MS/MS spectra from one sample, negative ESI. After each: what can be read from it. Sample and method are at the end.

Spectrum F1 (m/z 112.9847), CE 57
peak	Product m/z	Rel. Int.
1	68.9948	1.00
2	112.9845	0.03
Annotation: Likely Trifluoroacetic acid, O=C(O)C(F)(F)F (C2HF3O2, [M-H]-). Class: Carboxylic acids and derivatives. Elutes at 2.7 min.
Possible structures for C2HF3O2 [M-H]- (probability): 77% Trifluoroacetic acid, O=C(O)C(F)(F)F | 23% other
Assigned peaks: 112.9845: precursor | 68.9948: CF3-

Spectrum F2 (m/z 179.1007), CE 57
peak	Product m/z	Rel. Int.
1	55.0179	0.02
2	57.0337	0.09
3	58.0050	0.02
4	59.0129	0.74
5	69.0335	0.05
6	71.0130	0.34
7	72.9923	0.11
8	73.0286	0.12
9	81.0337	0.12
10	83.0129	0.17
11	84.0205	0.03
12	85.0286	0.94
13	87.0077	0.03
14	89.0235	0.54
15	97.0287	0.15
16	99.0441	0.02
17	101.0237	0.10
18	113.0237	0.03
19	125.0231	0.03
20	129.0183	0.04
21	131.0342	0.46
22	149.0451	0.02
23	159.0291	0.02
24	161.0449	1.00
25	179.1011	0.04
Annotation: Unknown. The spectrum may be mixed. Elutes at 2.7 min.

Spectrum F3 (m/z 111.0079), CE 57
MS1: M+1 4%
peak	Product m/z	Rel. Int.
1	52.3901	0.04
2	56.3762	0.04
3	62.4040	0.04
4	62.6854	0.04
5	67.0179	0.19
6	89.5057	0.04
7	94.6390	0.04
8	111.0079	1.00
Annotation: Ion formula C5H3O3-; adduct and structure open. A better scan would help confirm this. Elutes at 2.7 min.

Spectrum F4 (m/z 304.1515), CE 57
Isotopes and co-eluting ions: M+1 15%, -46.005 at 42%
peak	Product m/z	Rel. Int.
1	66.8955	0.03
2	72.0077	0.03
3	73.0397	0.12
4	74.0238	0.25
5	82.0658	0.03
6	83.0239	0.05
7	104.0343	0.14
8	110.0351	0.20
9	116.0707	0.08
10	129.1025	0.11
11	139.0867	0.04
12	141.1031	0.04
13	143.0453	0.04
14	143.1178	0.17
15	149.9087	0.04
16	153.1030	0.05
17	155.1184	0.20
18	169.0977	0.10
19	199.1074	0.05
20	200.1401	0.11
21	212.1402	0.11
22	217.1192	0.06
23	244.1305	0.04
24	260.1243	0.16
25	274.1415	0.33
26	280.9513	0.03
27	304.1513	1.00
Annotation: Ion formula probably C12H22N3O6-. Elutes at 2.7 min.
Assigned peaks: 304.1513: precursor | 260.1243: C10H18N3O5- | 217.1192: C9H17N2O4- | 212.1402: C10H18N3O2- | 199.1074: C9H15N2O3- | 169.0977: C8H13N2O2- | 155.1184: C8H15N2O- | 153.1030: C8H13N2O- | 143.1178: C7H15N2O- | 143.0453: C5H7N2O3- | 141.1031: C7H13N2O- | 139.0867: C7H11N2O- | 129.1025: C6H13N2O- | 116.0707: C5H10NO2- | 110.0351: C4H4N3O- | 104.0343: C3H6NO3- | 83.0239: C3H3N2O- | 82.0658: C5H8N- | 74.0238: C2H4NO2- | 73.0397: C2H5N2O- | 72.0077: C2H2NO2-

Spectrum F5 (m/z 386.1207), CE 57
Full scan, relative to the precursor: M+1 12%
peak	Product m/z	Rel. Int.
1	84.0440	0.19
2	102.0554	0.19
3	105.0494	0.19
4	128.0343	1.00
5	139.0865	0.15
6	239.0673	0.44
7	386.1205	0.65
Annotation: Ion formula C15H20N3O9-; adduct and structure open. A better scan would help confirm this. Elutes at 2.7 min.
Assigned peaks: 386.1205: precursor | 239.0673: C10H11N2O5- | 139.0865: C7H11N2O- | 128.0343: C5H6NO3- | 102.0554: C4H8NO2- | 84.0440: C4H6NO-

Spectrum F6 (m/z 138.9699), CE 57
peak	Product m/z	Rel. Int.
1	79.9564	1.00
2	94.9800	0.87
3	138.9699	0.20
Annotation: Likely Sulfoacetic acid, O=C(O)CS(=O)(=O)O (C2H4O5S, [M-H]-). Class: Organic sulfonic acids and derivatives. Elutes at 2.7 min.
Possible structures for C2H4O5S [M-H]- (probability): 80% Sulfoacetic acid, O=C(O)CS(=O)(=O)O | 20% other
Assigned peaks: 138.9699: precursor | 94.9800: CH3O3S-

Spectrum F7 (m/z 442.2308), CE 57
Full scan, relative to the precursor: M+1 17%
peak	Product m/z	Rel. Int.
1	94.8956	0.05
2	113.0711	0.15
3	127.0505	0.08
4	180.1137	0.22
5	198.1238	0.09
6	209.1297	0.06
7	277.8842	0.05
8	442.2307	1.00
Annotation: No confident match or formula. Elutes at 2.7 min.

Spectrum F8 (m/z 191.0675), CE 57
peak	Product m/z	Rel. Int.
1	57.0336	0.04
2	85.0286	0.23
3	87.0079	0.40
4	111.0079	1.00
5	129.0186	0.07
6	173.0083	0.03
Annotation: Ion formula probably C6H11N2O5-. The spectrum may be mixed. Elutes at 2.7 min.
Assigned peaks: 129.0186: C5H5O4- | 111.0079: C5H3O3- | 87.0079: C3H3O3- | 85.0286: C4H5O2- | 57.0336: C3H5O-

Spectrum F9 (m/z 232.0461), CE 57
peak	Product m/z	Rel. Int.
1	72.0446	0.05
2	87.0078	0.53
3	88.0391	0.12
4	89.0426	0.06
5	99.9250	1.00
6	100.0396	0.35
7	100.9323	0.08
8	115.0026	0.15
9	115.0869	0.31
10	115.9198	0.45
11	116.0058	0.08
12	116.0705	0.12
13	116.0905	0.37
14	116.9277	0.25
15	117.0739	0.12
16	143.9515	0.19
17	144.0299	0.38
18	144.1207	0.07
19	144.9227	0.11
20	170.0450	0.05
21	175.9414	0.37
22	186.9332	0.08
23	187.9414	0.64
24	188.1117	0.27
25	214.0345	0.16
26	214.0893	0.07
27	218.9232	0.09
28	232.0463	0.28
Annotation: Ion formula C8H10NO7-; adduct and structure open. Much of the strong signal is not assigned to this ion. The spectrum may be mixed. Elutes at 2.7 min.

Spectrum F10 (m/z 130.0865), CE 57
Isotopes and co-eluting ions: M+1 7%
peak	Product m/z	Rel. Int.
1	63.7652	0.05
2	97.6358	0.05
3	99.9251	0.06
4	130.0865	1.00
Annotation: Ion formula probably C6H12NO2-. A better scan would help confirm this. Elutes at 2.7 min.

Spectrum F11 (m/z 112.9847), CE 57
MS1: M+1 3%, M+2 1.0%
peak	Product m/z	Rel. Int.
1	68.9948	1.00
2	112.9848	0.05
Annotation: Likely Trifluoroacetic acid, O=C(O)C(F)(F)F (C2HF3O2, [M-H]-). Class: Carboxylic acids and derivatives. A better scan would help confirm this. Elutes at 2.7 min.
Possible structures for C2HF3O2 [M-H]- (probability): 78% Trifluoroacetic acid, O=C(O)C(F)(F)F | 22% other
Assigned peaks: 112.9848: precursor | 68.9948: CF3-

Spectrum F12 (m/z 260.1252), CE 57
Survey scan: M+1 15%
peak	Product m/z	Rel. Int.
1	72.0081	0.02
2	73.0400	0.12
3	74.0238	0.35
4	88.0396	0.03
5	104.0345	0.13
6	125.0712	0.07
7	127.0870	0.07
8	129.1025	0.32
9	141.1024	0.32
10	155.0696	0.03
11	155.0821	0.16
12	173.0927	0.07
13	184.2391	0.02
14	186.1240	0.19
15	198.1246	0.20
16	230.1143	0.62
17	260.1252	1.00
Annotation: Losses from the precursor: CH2O to 230.1143, C2H2O3 to 186.1240. Tentative formulas, best first: C10H18N3O5- 0.85. The first would be C10H19N3O5 as [M-H]-. If C10H18N3O5-: main product ions: 230.1143 C9H16N3O4-, 198.1246 C9H16N3O2-, 186.1240 C8H16N3O2-, 173.0927 C7H13N2O3-, 155.0821 C7H11N2O2-, 155.0696 C8H11O3-, 141.1024 C7H13N2O-, 129.1025 C6H13N2O-, 127.0870 C6H11N2O-, 125.0712 C6H9N2O-, 104.0345 C3H6NO3-, 88.0396 C3H6NO2-, 74.0238 C2H4NO2-, 73.0400 C2H5N2O-. Elutes at 2.7 min.

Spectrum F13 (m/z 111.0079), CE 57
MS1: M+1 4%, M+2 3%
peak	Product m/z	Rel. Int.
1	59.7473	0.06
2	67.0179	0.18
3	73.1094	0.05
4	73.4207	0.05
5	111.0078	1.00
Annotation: C5H3O3-; most likely C5H4O3 as [M-H]-. No structure assigned. A better scan would help confirm this. Elutes at 2.8 min.
Possible structures for C5H4O3 [M-H]- (probability): 32% 3-Furoic acid, O=C(O)c1ccoc1 | 7% 2-Furoic acid, O=C(O)c1ccco1 | 3% Itaconic anhydride, C=C1CC(=O)OC1=O | 58% other
Assigned peaks: 111.0078: precursor | 67.0179: C4H3O-

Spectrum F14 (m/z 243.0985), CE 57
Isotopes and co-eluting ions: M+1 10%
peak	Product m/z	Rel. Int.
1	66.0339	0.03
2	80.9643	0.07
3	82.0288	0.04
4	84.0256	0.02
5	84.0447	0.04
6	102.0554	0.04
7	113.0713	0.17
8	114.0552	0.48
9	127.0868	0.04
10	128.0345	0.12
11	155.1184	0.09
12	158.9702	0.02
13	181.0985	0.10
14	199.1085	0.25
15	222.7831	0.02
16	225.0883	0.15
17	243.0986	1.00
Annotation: [M-H]- of C10H16N2O5; a weak lead is Prolylglutamic acid, O=C(O)CCC(NC(=O)C1CCCN1)C(=O)O or something close to it. Class: Carboxylic acids and derivatives. Elutes at 2.8 min.
Possible structures for C10H16N2O5 [M-H]- (probability): 60% Prolylglutamic acid, O=C(O)CCC(NC(=O)C1CCCN1)C(=O)O | 40% other
Assigned peaks: 243.0986: precursor | 199.1085: C9H15N2O3- | 155.1184: C8H15N2O- | 128.0345: C5H6NO3- | 127.0868: C6H11N2O- | 114.0552: C5H8NO2- | 113.0713: C5H9N2O- | 102.0554: C4H8NO2- | 84.0447: C4H6NO- | 82.0288: C4H4NO- | 66.0339: C4H4N-

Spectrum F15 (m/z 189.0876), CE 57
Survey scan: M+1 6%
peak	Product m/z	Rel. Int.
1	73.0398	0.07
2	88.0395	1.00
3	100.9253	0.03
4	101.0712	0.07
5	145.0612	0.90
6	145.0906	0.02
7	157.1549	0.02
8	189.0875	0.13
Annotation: [M-H]- of C7H14N2O4; a weak lead is H-thr-ala-oh, CC(NC(=O)C(N)C(C)O)C(=O)O or something close to it. Class: Carboxylic acids and derivatives. Elutes at 2.8 min.
Possible structures for C7H14N2O4 [M-H]- (probability): 57% H-thr-ala-oh, CC(NC(=O)C(N)C(C)O)C(=O)O | 43% other
Assigned peaks: 189.0875: precursor | 145.0612: C5H9N2O3- | 101.0712: C4H9N2O- | 88.0395: C3H6NO2- | 73.0398: C2H5N2O-

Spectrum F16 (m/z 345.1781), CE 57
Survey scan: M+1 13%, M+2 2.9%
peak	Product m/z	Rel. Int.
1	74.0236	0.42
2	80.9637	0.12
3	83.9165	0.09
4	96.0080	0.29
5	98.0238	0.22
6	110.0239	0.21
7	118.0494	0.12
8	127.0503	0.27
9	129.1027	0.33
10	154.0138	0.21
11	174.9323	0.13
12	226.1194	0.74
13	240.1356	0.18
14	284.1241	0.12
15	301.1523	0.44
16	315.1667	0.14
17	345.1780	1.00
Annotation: Probably not a sample metabolite as such: magnesium adduct ion, MgC18H27NO4-. Elutes at 2.8 min.

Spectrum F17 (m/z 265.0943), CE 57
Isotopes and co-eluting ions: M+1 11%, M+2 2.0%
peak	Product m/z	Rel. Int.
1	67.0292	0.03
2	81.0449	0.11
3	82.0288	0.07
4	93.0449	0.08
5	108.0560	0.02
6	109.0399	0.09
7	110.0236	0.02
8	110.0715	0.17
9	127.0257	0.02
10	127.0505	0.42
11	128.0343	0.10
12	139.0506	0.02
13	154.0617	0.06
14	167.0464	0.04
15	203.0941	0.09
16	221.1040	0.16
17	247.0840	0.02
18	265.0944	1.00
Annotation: [M-H]- of C11H14N4O4; probably O=C1CCC(C(=O)NC(Cc2cnc[nH]2)C(=O)O)N1 or a near isomer. Class: Carboxylic acids and derivatives. Elutes at 2.8 min.
Possible structures for C11H14N4O4 [M-H]- (probability): 71% O=C1CCC(C(=O)NC(Cc2cnc[nH]2)C(=O)O)N1 | 29% other
Assigned peaks: 265.0944: precursor | 221.1040: C10H13N4O2- | 154.0617: C6H8N3O2- | 139.0506: C6H7N2O2- | 128.0343: C5H6NO3- | 127.0505: C5H7N2O2- | 110.0715: C5H8N3- | 110.0236: C5H4NO2- | 109.0399: C5H5N2O- | 108.0560: C5H6N3- | 93.0449: C5H5N2- | 82.0288: C4H4NO- | 81.0449: C4H5N2- | 67.0292: C3H3N2-

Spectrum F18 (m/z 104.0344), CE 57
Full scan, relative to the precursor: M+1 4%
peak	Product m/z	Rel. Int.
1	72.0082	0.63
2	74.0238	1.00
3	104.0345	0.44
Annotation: Likely SERINE, NC(CO)C(=O)O (C3H7NO3, [M-H]-). Class: Carboxylic acids and derivatives. A better scan would help confirm this. Elutes at 2.8 min.
Possible structures for C3H7NO3 [M-H]- (probability): 86% SERINE, NC(CO)C(=O)O | 14% other
Assigned peaks: 104.0345: precursor | 74.0238: C2H4NO2- glycinate | 72.0082: C2H2NO2-

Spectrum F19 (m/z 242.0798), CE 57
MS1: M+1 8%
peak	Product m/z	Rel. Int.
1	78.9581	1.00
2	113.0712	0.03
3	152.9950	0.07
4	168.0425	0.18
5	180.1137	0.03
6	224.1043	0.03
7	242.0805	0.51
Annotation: Tentative formulas, best first: C7H17NO6P- 0.89. The first would be C7H18NO6P as [M-H]-. If C7H17NO6P-: assigned ions: 168.0425 C4H11NO4P-, 152.9950 C3H6O5P-, 78.9581 O3P-. Elutes at 2.8 min.

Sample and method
Instrument: Thermo Q Exactive HF hybrid Orbitrap
Treatment: Lobelinehydrochloride
Run type: medium control
Dose: 20 µM
Material: bacterial growth medium
Medium: Brain Heart Infusion
Project: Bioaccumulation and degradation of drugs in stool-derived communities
